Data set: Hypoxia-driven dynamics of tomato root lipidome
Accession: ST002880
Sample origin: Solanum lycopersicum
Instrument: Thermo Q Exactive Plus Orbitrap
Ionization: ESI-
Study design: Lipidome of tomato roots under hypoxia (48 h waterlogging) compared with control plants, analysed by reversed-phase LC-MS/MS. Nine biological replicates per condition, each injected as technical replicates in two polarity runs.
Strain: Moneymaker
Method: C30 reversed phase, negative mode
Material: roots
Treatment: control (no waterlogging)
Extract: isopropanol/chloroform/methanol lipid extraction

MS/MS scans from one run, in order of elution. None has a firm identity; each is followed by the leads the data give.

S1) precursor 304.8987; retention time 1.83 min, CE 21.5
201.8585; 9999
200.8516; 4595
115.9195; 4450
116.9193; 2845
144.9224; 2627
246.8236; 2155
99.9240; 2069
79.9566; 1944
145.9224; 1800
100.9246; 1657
Reads as inorganic or metal-containing ion. Confidence 0.80. The spectrum may be mixed.

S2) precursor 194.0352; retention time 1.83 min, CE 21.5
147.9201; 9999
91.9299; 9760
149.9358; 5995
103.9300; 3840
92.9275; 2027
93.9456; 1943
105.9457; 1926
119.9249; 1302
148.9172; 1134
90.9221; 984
Reads as inorganic or metal-containing ion. Confidence 0.80. The spectrum may be mixed.

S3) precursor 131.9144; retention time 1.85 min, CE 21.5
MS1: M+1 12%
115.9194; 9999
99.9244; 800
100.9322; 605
Reads as inorganic or metal-containing ion. A better scan would help confirm this. Confidence 0.78.

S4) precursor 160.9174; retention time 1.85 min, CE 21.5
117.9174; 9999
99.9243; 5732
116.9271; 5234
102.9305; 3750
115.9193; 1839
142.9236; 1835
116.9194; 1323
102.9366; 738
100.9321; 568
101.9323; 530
Reads as inorganic or metal-containing ion. Confidence 0.80. The spectrum may be mixed.

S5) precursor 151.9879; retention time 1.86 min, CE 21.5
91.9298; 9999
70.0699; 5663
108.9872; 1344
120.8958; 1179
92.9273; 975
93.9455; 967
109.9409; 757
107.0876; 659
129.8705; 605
Reads as inorganic or metal-containing ion. Confidence 0.80.

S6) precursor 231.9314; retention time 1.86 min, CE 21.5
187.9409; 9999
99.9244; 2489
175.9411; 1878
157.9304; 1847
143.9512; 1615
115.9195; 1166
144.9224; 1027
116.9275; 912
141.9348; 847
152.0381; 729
Reads as inorganic or metal-containing ion. Confidence 0.80.

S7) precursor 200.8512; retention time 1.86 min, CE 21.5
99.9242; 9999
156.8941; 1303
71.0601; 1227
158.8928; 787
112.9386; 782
Reads as inorganic or metal-containing ion. A better scan would help confirm this. Confidence 0.78. The spectrum may be mixed.

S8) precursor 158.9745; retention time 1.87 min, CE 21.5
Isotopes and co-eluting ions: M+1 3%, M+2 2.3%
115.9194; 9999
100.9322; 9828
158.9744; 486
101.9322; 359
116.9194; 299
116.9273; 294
Reads as inorganic or metal-containing ion. Confidence 0.80.

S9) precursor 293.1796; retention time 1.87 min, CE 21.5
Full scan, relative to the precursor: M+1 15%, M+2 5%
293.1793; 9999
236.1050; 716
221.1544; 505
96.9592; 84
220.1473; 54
Likely Myristyl sulfate, CCCCCCCCCCCCCCOS(=O)(=O)O or a close isomer (C14H30O4S, [M-H]-).

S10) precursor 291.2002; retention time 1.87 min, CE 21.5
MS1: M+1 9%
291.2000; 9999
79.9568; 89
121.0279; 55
Best ion formula, uncertain: C15H31O3S-. A better scan would help confirm this. Confidence 0.70.
Candidates for C15H32O3S [M-H]-, with the chance of each: pentadecane-1-sulfonic acid, CCCCCCCCCCCCCCCS(=O)(=O)O, p=16%; pentadecane-5-sulfonic acid, CCCCCCCCCCC(CCCC)S(=O)(=O)O, p=3%; pentadecane-4-sulfonic acid, CCCCCCCCCCCC(CCC)S(=O)(=O)O, p=3%; not listed, p=78%

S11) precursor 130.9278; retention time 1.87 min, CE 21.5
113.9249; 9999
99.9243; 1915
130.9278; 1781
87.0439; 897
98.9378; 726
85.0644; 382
Reads as inorganic or metal-containing ion. Confidence 0.80.

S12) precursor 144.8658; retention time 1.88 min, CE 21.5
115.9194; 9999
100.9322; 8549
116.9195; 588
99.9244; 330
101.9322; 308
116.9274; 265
Reads as inorganic or metal-containing ion. Confidence 0.80. The spectrum may be mixed.

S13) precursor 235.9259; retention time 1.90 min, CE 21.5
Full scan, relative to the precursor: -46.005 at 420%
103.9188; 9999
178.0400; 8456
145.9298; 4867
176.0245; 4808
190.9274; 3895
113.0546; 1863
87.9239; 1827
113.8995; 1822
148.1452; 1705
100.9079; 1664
Reads as inorganic or metal-containing ion. Confidence 0.80.

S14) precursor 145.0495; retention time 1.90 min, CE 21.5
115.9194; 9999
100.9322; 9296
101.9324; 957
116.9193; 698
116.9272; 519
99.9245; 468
Reads as inorganic or metal-containing ion. Confidence 0.80. The spectrum may be mixed.

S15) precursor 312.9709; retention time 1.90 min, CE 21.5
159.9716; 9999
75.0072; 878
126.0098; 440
Tentatively Triclocarban, O=C(Nc1ccc(Cl)cc1)Nc1ccc(Cl)c(Cl)c1 (C13H9Cl3N2O, [M-H]-). Class: Benzene and substituted derivatives. Another ion of the same compound would help confirm this. Confidence 0.68. The spectrum may be mixed.

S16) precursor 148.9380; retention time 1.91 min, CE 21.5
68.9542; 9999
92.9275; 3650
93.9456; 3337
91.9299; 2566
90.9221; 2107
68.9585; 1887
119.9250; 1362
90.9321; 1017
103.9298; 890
Reads as inorganic or metal-containing ion. A better scan would help confirm this. Confidence 0.78. The spectrum may be mixed.

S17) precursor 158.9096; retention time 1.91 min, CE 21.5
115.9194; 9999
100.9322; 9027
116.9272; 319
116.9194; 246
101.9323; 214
Reads as inorganic or metal-containing ion. Confidence 0.80. The spectrum may be mixed.

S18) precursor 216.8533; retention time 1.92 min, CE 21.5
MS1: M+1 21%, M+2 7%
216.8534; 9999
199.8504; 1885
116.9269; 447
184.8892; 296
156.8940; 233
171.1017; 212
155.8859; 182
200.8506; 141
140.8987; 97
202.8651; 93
Reads as inorganic or metal-containing ion. Confidence 0.80.

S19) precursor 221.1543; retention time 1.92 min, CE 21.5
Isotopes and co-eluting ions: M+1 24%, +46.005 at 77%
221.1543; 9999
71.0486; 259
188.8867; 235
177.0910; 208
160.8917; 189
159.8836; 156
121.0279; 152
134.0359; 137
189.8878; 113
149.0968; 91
Best ion formula, uncertain: C14H21O2-. A better scan would help confirm this.

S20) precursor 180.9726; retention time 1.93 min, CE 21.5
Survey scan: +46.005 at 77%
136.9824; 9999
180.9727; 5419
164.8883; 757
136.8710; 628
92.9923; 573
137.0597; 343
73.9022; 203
Reads as inorganic or metal-containing ion. Confidence 0.80.

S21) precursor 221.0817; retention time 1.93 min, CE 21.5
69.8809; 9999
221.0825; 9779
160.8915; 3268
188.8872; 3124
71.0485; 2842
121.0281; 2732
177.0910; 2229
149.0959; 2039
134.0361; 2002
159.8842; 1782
Ion C12H13O4-, likely [M-H]- of C12H14O4; structure open. The spectrum may be mixed.

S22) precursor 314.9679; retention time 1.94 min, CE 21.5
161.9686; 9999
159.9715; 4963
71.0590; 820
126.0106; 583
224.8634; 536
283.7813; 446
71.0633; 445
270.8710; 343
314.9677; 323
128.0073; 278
Reads as inorganic or metal-containing ion. Confidence 0.80. The spectrum may be mixed.

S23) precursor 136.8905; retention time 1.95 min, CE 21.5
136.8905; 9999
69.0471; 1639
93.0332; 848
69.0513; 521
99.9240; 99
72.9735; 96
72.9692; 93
Reads as inorganic or metal-containing ion. A better scan would help confirm this. Confidence 0.78.

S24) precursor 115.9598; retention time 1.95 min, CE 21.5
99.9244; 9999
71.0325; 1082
Reads as inorganic or metal-containing ion. A better scan would help confirm this. Confidence 0.78. The spectrum may be mixed.

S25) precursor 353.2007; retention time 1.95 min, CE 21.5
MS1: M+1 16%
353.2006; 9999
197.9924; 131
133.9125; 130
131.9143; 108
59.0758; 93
Best ion formula, uncertain: C16H33O6S-. Another ion of the same compound would help confirm this.

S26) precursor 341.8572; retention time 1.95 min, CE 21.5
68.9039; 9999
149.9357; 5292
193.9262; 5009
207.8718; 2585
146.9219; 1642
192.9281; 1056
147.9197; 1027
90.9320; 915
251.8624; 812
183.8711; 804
Reads as inorganic or metal-containing ion. Confidence 0.65.

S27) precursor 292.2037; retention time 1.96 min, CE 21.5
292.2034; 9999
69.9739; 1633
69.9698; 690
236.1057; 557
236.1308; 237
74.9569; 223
Best ion formula, uncertain: C15H31O3S-. The selected precursor is its M+1 isotope peak.

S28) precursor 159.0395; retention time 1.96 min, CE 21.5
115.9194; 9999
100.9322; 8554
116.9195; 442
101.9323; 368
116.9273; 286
Reads as inorganic or metal-containing ion. Confidence 0.80. The spectrum may be mixed.

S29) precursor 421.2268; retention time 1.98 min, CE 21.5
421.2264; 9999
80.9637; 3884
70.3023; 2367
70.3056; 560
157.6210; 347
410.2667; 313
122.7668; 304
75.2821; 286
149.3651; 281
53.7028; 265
Composition C20H37O7S-; not identified further. A better scan would help confirm this.

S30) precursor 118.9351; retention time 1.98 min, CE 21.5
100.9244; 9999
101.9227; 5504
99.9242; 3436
Reads as inorganic or metal-containing ion. A better scan would help confirm this. Confidence 0.78. The spectrum may be mixed.
